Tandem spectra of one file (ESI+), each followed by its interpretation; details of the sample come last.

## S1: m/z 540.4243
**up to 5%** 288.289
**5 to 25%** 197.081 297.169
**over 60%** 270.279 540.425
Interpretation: Best ion formula, uncertain: C31H58NO6+. This scan alone may not settle the call. Confidence 0.81. RT = 29.0 min.
Peaks:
197.081 C10H13O4+
270.279 C17H36NO+
297.169 C16H25O5+
540.425 C31H58NO6+ (precursor)

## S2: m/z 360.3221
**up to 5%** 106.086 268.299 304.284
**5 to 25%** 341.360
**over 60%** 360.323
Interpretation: Best ion formula, uncertain: C22H43NNaO+. This ion alone may not settle the call. RT = 29.0 min

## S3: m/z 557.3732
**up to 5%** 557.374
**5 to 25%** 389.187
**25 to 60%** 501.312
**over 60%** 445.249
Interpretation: Precursor loses C4H8 to 501.312. Tentative formulas, best first: C36H49N2O3+ (100% of fragment height). RT = 29.1 min

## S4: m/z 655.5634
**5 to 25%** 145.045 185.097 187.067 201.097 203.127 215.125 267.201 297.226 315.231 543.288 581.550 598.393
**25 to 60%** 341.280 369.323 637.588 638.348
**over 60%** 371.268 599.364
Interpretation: The ion is C43H75O4+. This scan alone may not settle the call. Some main peaks are unassigned, so the spectrum may be mixed. RT = 29.1 min

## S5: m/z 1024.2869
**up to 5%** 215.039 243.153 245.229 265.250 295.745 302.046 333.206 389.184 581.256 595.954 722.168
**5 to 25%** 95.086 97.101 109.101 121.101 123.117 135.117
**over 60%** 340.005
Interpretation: Small ions: 135.117 C10H15+, 123.117 C9H15+, 121.101 C9H13+, 109.101 C8H13+, 97.101 C7H13+, 95.086 C7H11+. RT = 29.1 min

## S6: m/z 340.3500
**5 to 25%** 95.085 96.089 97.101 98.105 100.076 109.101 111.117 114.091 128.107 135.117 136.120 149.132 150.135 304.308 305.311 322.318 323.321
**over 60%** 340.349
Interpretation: Small ions: 135.117 C10H15+, 114.091 C6H12NO+, 111.117 C8H15+, 109.101 C8H13+, 100.076 C5H10NO+, 97.101 C7H13+, 95.085 C7H11+. RT = 29.2 min

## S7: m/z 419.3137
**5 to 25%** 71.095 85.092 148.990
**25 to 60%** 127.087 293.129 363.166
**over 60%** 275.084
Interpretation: The ion is C26H43O4+. This scan alone may not settle the call. Some main peaks are unassigned, so the spectrum may be mixed. RT = 29.2 min

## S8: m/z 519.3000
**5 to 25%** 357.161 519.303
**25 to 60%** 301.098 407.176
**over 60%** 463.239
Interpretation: Precursor loses C4H8 to 463.239. Tentative formulas, best first: C35H39N2O2+ (100% of fragment height); C33H44O3P+ (100% of fragment height). RT = 29.2 min

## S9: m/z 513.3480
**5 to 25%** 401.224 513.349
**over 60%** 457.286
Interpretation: Best ion formula, uncertain: C32H50O3P+. Confidence 0.72. RT = 29.3 min.
Structure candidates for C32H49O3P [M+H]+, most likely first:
CC(C)COp1oc2c(C(C)(C)C)cc(C(C)(C)C)cc2c2cc(C(C)(C)C)cc(C(C)(C)C)c2o1: 0.12
CCCCOp1oc2c(C(C)(C)C)cc(C(C)(C)C)cc2c2cc(C(C)(C)C)cc(C(C)(C)C)c2o1 (in silico): 0.08
CC(C)COp1oc2c(CC(C)C)cc(CC(C)C)cc2c2cc(CC(C)C)cc(CC(C)C)c2o1: 0.04
something else: 0.76
Peaks:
401.224 C24H34O3P+
457.286 C28H42O3P+ (loss of C4H8)
513.349 C32H50O3P+ (precursor)

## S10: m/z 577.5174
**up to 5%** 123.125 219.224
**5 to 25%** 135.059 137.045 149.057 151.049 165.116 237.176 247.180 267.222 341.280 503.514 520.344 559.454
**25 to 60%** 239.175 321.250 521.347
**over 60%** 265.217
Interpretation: The ion is C37H69O4+. This scan alone may not settle the call. RT = 29.3 min

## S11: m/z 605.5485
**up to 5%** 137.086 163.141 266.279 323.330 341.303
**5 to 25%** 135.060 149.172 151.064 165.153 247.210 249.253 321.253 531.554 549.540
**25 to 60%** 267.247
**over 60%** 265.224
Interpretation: The ion is C39H73O4+. This scan alone may not settle the call. Some main peaks are unassigned, so the spectrum may be mixed. RT = 29.4 min

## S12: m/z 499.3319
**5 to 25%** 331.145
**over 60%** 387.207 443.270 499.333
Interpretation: Best ion formula, uncertain: C31H48O3P+. Confidence 0.59. RT = 29.4 min.
Peaks:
331.145 C19H24O3P+
387.207 C23H32O3P+
443.270 C27H40O3P+ (loss of C4H8)
499.333 C31H48O3P+ (precursor)

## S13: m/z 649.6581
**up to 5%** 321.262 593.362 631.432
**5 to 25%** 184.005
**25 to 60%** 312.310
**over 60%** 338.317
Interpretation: Best ion formula, uncertain: C42H85N2O2+. This scan alone may not settle the call. Confidence 0.69. RT = 29.5 min

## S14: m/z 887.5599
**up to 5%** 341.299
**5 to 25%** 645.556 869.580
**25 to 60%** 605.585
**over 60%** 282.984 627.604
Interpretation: Ion C45H85NaO13P+, likely [M+Na]+ of C45H85O13P; structure open. This scan alone may not settle the call. Confidence 0.90. RT = 29.6 min

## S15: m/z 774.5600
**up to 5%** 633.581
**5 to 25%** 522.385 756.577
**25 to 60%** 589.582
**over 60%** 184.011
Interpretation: Best ion formula, uncertain: C42H81NO9P+. Some main peaks are unassigned, so the spectrum may be mixed. RT = 29.6 min

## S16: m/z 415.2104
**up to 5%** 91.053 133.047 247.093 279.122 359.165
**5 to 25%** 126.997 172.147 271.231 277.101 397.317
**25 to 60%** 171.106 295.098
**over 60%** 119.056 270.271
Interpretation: Best ion formula, uncertain: C24H31O6+. This scan alone may not settle the call. RT = 29.6 min

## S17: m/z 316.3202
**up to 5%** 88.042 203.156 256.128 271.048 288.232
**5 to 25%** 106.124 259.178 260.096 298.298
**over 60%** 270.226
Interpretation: Best ion formula, uncertain: C19H42NO2+. Some main peaks are unassigned, so the spectrum may be mixed. RT = 29.7 min

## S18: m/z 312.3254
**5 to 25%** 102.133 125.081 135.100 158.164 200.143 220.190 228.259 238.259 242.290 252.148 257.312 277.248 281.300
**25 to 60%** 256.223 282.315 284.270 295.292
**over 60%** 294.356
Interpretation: Best ion formula, uncertain: C20H42NO+. RT = 29.7 min

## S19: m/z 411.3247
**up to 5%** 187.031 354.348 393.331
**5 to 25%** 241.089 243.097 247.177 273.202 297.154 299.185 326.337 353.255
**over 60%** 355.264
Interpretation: Ion C28H43O2+, likely [M+H]+ of C28H42O2; structure open. This scan alone may not settle the call. Confidence 0.84. RT = 29.8 min.
Structure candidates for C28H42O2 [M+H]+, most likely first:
2,6-ditert-butyl-4-(3,5-ditert-butyl-4-hydroxyphenyl)phenol, CC(C)(C)c1cc(-c2cc(C(C)(C)C)c(O)c(C(C)(C)C)c2)cc(C(C)(C)C)c1O: 0.19
CC(C)(C)C1=CC(C(C)(C)C)C=C(C2=CC(C(C)(C)C)C=C(C(C)(C)C)C2=O)C1=O: 0.06
something else: 0.75
Peaks:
355.264 C24H35O2+ (loss of C4H8)

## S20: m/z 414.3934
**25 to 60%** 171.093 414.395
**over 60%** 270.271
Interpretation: Best ion formula, uncertain: C25H52NO3+. This scan alone may not settle the call. Some main peaks are unassigned, so the spectrum may be mixed. RT = 29.8 min

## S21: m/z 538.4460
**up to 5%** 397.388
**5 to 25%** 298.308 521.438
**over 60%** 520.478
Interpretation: Best ion formula, uncertain: C32H60NO5+. This scan alone may not settle the call. Some main peaks are unassigned, so the spectrum may be mixed. RT = 29.9 min

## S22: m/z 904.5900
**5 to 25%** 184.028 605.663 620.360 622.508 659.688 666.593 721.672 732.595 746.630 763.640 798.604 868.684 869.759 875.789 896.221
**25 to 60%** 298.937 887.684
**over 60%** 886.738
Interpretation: Best ion formula, uncertain: C47H87NO13P+. Some main peaks are unassigned, so the spectrum may be mixed. RT = 29.9 min

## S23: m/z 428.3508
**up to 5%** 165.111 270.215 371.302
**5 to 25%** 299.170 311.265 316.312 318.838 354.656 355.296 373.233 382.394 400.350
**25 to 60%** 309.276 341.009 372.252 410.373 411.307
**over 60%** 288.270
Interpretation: Best ion formula, uncertain: C28H46NO2+. This scan alone may not settle the call. Some main peaks are unassigned, so the spectrum may be mixed. RT = 30.0 min

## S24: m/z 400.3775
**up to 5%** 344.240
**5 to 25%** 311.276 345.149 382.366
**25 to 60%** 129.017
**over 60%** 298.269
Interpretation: Best ion formula, uncertain: C24H50NO3+. Some main peaks are unassigned, so the spectrum may be mixed. RT = 30.1 min

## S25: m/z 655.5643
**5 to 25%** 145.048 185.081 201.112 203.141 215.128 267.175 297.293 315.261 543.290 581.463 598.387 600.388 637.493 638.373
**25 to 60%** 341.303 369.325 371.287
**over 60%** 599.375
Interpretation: The ion is C43H75O4+. This scan alone may not settle the call. Some main peaks are unassigned, so the spectrum may be mixed. RT = 30.2 min

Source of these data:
Source: Homo sapiens
Instrument: LTQ Orbitrap Velos
Study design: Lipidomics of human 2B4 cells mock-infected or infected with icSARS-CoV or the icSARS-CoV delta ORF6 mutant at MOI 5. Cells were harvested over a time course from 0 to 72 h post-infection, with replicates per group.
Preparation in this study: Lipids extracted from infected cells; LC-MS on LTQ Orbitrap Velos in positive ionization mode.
Run details: material: cells; method: lipidomics, positive ionization, LTQ Orbitrap Velos; dose: MOI 5; treatment: icSARS-CoV infection; time: 36 h post-infection; strain: 2B4
Title: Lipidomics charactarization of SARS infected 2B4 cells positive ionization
Keywords: proteomics
